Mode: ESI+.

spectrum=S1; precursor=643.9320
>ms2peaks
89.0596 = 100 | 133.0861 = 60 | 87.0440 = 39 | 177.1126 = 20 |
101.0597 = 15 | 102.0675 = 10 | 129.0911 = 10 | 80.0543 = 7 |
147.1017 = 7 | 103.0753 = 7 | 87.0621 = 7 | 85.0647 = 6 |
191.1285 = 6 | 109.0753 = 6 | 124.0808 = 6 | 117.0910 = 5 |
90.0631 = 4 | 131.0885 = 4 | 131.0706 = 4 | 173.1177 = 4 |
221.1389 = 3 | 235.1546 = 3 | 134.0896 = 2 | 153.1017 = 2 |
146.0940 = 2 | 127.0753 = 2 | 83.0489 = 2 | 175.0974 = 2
By mass alone: 147.1017 C7H15O3+, 129.0911 C7H13O2+, 117.0910 C6H13O2+, 103.0753 C5H11O2+, 101.0597 C5H9O2+, 89.0596 C4H9O2+, 87.0440 C4H7O2+, 85.0647 C5H9O+. Often a marker: 89.0596 (polyethylene glycol unit); isomers are possible. No confident formula. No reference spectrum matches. RT = 9.0 min

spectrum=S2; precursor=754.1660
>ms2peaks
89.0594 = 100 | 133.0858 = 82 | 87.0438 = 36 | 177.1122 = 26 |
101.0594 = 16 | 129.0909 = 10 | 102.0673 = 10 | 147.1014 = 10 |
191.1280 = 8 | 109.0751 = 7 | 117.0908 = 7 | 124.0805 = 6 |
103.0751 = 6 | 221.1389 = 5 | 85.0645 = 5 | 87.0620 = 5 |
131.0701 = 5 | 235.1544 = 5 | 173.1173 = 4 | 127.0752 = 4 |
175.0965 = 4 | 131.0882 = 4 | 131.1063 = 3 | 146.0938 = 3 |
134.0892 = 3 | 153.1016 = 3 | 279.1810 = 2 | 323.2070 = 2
By mass alone: 147.1014 C7H15O3+, 129.0909 C7H13O2+, 117.0908 C6H13O2+, 103.0751 C5H11O2+, 101.0594 C5H9O2+, 89.0594 C4H9O2+, 87.0438 C4H7O2+, 85.0645 C5H9O+. Often a marker: 89.0594 (polyethylene glycol unit); isomers are possible. No confident formula. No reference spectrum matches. RT = 8.9 min

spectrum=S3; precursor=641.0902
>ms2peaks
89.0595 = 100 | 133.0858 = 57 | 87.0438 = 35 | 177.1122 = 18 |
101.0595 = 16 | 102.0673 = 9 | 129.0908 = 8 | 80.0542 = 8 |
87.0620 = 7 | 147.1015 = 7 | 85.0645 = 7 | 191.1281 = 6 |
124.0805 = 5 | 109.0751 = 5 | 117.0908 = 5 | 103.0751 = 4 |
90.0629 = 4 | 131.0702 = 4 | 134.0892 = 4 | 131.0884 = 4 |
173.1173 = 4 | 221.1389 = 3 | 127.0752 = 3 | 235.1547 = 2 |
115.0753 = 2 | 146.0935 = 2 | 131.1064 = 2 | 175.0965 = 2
By mass alone: 147.1015 C7H15O3+, 129.0908 C7H13O2+, 101.0595 C5H9O2+, 89.0595 C4H9O2+, 87.0438 C4H7O2+, 85.0645 C5H9O+. Often a marker: 89.0595 (polyethylene glycol unit); isomers are possible. Ranked ion formulas (unconfirmed): C28H21N2O16+, score 0.13. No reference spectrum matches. RT = 8.8 min

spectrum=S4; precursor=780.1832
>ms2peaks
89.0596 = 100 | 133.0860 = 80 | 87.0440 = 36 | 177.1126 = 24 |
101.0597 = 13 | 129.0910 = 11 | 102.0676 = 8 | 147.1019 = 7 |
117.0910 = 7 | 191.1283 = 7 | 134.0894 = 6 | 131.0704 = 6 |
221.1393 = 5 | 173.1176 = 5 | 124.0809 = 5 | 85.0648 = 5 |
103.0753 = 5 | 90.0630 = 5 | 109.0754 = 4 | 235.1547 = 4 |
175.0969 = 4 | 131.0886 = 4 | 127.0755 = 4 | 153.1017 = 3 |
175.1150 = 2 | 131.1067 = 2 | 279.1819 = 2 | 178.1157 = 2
By mass alone: 173.1176 C9H17O3+, 147.1019 C7H15O3+, 131.0704 C6H11O3+, 129.0910 C7H13O2+, 117.0910 C6H13O2+, 101.0597 C5H9O2+, 89.0596 C4H9O2+, 87.0440 C4H7O2+. Often a marker: 89.0596 (polyethylene glycol unit); isomers are possible. No confident formula. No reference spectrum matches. RT = 8.5 min

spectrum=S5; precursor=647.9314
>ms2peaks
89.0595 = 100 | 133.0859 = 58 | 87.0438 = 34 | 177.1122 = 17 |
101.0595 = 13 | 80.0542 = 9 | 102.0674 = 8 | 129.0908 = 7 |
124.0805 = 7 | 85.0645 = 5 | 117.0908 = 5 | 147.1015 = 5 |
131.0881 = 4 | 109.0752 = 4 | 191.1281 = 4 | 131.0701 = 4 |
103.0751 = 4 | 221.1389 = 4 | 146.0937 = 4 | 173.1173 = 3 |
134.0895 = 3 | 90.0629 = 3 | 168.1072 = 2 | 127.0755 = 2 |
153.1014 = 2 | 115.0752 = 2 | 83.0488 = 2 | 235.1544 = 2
By mass alone: 129.0908 C7H13O2+, 101.0595 C5H9O2+, 89.0595 C4H9O2+, 87.0438 C4H7O2+, 85.0645 C5H9O+. Often a marker: 89.0595 (polyethylene glycol unit); isomers are possible. No confident formula. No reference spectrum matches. RT = 8.7 min

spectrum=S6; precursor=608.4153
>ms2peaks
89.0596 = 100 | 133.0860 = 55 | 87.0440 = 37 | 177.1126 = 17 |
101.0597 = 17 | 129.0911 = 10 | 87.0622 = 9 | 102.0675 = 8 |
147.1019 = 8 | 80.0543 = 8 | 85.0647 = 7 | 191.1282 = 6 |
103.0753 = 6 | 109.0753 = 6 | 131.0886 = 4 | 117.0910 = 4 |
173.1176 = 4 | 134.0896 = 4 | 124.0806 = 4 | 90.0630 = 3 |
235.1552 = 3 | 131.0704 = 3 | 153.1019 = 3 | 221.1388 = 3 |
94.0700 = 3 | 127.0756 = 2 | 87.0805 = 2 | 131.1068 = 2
By mass alone: 147.1019 C7H15O3+, 129.0911 C7H13O2+, 103.0753 C5H11O2+, 101.0597 C5H9O2+, 89.0596 C4H9O2+, 87.0440 C4H7O2+, 85.0647 C5H9O+. Often a marker: 89.0596 (polyethylene glycol unit); isomers are possible. Ranked ion formulas (unconfirmed): C34H58NO8+, score 0.21. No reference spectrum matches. RT = 8.8 min

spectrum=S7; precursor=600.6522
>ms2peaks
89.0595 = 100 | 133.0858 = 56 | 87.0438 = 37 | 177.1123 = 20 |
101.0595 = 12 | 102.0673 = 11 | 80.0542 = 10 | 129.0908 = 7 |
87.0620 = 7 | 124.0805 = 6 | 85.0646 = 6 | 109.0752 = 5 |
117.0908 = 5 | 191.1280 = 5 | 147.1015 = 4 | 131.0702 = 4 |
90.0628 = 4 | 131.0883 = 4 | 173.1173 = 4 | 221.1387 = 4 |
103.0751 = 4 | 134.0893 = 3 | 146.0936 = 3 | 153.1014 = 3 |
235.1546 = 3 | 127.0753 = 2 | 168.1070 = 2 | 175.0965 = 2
By mass alone: 129.0908 C7H13O2+, 101.0595 C5H9O2+, 89.0595 C4H9O2+, 87.0438 C4H7O2+, 85.0646 C5H9O+. Often a marker: 89.0595 (polyethylene glycol unit); isomers are possible. No confident formula. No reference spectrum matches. RT = 8.5 min

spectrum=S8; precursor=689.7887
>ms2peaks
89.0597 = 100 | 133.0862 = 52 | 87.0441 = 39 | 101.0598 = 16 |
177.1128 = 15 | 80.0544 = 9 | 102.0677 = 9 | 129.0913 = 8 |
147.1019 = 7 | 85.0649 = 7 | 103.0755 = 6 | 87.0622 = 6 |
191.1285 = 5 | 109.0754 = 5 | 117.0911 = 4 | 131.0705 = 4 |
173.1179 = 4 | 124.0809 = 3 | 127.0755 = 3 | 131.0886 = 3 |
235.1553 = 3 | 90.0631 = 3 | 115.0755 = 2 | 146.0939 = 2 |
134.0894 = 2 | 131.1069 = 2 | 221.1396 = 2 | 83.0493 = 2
By mass alone: 147.1019 C7H15O3+, 129.0913 C7H13O2+, 103.0755 C5H11O2+, 101.0598 C5H9O2+, 89.0597 C4H9O2+, 87.0441 C4H7O2+, 85.0649 C5H9O+. Often a marker: 89.0597 (polyethylene glycol unit); isomers are possible. No confident formula. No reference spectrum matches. RT = 8.9 min

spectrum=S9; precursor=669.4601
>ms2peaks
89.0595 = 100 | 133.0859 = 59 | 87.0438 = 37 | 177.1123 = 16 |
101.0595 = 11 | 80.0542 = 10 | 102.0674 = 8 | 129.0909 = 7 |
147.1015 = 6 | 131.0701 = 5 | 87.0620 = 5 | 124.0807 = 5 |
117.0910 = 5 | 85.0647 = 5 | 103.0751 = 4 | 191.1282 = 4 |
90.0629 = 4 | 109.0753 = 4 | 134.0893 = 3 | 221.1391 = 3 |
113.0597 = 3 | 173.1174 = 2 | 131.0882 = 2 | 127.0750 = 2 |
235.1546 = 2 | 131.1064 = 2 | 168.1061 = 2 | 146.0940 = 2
By mass alone: 147.1015 C7H15O3+, 131.0701 C6H11O3+, 129.0909 C7H13O2+, 101.0595 C5H9O2+, 89.0595 C4H9O2+, 87.0438 C4H7O2+. Often a marker: 89.0595 (polyethylene glycol unit); isomers are possible. Ranked ion formulas (unconfirmed): C37H65O10+, score 0.24. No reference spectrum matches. RT = 8.5 min

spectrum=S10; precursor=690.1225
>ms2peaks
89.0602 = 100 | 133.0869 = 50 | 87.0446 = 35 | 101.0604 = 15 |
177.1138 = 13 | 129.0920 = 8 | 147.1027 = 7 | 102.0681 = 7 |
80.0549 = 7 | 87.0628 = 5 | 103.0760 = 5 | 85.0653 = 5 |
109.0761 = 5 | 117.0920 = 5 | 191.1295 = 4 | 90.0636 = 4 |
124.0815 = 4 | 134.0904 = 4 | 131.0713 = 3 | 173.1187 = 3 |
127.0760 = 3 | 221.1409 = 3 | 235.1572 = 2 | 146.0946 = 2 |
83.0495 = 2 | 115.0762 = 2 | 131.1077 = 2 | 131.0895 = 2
By mass alone: 109.0761 C6H9N2+, 89.0602 C4H9O2+, 87.0446 C4H7O2+, 85.0653 C5H9O+. Often a marker: 89.0602 (polyethylene glycol unit); isomers are possible. No confident formula. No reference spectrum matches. RT = 8.9 min

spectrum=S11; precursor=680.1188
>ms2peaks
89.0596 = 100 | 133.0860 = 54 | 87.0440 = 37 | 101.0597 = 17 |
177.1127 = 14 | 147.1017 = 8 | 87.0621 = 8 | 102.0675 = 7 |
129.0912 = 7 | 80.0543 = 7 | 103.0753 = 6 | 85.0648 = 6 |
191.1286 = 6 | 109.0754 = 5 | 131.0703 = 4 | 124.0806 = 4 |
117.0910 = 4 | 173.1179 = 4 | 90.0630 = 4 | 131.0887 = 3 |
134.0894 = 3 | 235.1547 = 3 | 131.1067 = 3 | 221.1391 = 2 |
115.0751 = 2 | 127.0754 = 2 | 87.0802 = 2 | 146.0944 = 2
By mass alone: 147.1017 C7H15O3+, 129.0912 C7H13O2+, 103.0753 C5H11O2+, 101.0597 C5H9O2+, 89.0596 C4H9O2+, 87.0440 C4H7O2+, 85.0648 C5H9O+. Often a marker: 89.0596 (polyethylene glycol unit); isomers are possible. No confident formula. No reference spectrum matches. RT = 9.1 min

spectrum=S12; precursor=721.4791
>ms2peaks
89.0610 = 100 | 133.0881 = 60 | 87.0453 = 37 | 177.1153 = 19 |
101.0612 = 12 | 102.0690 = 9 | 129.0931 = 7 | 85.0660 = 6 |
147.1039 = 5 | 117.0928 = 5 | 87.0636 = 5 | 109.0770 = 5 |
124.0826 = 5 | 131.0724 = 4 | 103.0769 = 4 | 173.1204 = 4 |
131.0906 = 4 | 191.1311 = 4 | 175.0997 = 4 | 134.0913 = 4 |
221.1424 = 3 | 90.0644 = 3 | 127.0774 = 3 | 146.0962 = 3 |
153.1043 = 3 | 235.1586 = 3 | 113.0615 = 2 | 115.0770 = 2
Tentative composition C39H71NaO8P+. This ion alone may not settle the call. RT = 8.6 min

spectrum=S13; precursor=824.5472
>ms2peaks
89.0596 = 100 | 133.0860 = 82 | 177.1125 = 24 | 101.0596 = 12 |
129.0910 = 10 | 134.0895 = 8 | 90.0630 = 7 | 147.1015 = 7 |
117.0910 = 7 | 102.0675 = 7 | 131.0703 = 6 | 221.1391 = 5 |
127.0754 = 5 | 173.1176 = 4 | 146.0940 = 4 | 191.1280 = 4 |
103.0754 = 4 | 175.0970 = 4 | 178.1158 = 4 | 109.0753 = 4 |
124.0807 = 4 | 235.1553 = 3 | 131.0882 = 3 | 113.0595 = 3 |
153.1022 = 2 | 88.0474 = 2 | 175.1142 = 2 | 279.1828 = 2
By mass alone: 147.1015 C7H15O3+, 131.0703 C6H11O3+, 129.0910 C7H13O2+, 127.0754 C7H11O2+, 117.0910 C6H13O2+, 101.0596 C5H9O2+, 89.0596 C4H9O2+. Often a marker: 89.0596 (polyethylene glycol unit); isomers are possible. No confident formula. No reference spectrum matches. RT = 8.5 min

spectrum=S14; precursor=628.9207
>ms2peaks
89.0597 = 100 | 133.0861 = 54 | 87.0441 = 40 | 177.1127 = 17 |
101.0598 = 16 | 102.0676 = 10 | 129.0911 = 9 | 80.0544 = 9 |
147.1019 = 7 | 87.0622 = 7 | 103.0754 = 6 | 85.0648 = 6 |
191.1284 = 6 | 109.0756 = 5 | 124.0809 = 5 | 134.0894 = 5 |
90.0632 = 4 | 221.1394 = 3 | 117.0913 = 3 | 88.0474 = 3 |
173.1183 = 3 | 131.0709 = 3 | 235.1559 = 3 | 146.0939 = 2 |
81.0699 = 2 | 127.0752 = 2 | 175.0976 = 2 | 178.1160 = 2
By mass alone: 147.1019 C7H15O3+, 129.0911 C7H13O2+, 103.0754 C5H11O2+, 101.0598 C5H9O2+, 89.0597 C4H9O2+, 87.0441 C4H7O2+, 85.0648 C5H9O+. Often a marker: 89.0597 (polyethylene glycol unit); isomers are possible. No confident formula. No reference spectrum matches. RT = 9.0 min

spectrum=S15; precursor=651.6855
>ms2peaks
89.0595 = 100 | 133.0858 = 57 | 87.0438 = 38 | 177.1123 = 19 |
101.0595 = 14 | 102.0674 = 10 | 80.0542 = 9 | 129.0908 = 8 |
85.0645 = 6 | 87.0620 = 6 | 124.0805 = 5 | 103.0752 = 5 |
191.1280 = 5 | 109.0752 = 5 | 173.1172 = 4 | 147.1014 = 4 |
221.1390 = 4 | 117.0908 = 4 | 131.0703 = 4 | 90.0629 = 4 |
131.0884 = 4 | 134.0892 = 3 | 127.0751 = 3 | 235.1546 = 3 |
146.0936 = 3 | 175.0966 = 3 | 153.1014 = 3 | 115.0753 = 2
By mass alone: 129.0908 C7H13O2+, 103.0752 C5H11O2+, 101.0595 C5H9O2+, 89.0595 C4H9O2+, 87.0438 C4H7O2+, 85.0645 C5H9O+. Often a marker: 89.0595 (polyethylene glycol unit); isomers are possible. No confident formula. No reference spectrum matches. RT = 8.8 min

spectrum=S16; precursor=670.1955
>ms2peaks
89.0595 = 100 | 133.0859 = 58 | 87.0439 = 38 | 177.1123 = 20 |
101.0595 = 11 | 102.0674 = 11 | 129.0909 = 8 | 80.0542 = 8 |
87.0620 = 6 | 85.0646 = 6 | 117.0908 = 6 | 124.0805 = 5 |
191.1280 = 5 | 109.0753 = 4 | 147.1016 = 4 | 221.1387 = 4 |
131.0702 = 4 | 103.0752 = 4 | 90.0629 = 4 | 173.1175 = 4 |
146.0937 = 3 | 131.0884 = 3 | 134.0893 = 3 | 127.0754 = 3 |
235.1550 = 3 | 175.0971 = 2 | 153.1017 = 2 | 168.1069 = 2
By mass alone: 129.0909 C7H13O2+, 117.0908 C6H13O2+, 101.0595 C5H9O2+, 89.0595 C4H9O2+, 87.0439 C4H7O2+, 85.0646 C5H9O+. Often a marker: 89.0595 (polyethylene glycol unit); isomers are possible. Ranked ion formulas (unconfirmed): C24H36N3O19+, score 0.24. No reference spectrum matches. RT = 8.7 min

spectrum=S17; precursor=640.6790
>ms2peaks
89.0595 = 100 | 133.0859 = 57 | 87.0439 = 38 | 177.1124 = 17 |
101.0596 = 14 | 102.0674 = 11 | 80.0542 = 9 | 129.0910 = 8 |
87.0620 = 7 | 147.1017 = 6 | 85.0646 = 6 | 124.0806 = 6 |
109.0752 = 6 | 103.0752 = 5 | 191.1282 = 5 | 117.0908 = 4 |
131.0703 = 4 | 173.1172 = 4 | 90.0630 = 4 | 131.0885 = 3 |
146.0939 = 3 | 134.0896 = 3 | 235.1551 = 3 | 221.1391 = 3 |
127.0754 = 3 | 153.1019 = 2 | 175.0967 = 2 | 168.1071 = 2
By mass alone: 147.1017 C7H15O3+, 129.0910 C7H13O2+, 103.0752 C5H11O2+, 101.0596 C5H9O2+, 89.0595 C4H9O2+, 87.0439 C4H7O2+, 85.0646 C5H9O+. Often a marker: 89.0595 (polyethylene glycol unit); isomers are possible. No confident formula. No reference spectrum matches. RT = 8.8 min

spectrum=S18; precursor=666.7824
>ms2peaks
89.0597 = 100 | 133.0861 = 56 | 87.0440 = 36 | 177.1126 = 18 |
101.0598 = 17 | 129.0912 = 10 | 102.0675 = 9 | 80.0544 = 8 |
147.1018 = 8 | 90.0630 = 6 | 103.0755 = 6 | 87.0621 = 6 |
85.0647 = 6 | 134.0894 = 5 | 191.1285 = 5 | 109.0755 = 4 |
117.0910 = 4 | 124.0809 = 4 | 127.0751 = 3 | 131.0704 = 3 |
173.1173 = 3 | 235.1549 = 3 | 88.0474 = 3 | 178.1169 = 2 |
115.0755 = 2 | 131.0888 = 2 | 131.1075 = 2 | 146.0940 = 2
By mass alone: 147.1018 C7H15O3+, 129.0912 C7H13O2+, 103.0755 C5H11O2+, 101.0598 C5H9O2+, 89.0597 C4H9O2+, 87.0440 C4H7O2+, 85.0647 C5H9O+. Often a marker: 89.0597 (polyethylene glycol unit); isomers are possible. No confident formula. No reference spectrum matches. RT = 9.0 min

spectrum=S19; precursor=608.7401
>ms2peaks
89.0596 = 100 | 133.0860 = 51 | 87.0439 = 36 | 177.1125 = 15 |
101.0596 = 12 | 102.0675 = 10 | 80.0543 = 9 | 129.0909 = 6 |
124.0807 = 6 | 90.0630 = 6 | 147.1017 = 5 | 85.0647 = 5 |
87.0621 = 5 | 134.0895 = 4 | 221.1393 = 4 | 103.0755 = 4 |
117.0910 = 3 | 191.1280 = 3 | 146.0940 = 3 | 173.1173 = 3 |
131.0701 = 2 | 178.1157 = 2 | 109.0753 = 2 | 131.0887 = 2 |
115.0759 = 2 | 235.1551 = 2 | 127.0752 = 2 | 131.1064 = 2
By mass alone: 147.1017 C7H15O3+, 129.0909 C7H13O2+, 101.0596 C5H9O2+, 89.0596 C4H9O2+, 87.0439 C4H7O2+. Often a marker: 89.0596 (polyethylene glycol unit); isomers are possible. No confident formula. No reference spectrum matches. RT = 8.5 min

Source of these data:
Organism or sample type: Burkholderia
Mass spectrometer: Orbitrap ID-X
Preparation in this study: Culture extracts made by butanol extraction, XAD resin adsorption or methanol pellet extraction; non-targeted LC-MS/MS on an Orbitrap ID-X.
Method: Orbitrap ID-X LC-MS/MS
Medium: M9
Extract: XAD resin
Title: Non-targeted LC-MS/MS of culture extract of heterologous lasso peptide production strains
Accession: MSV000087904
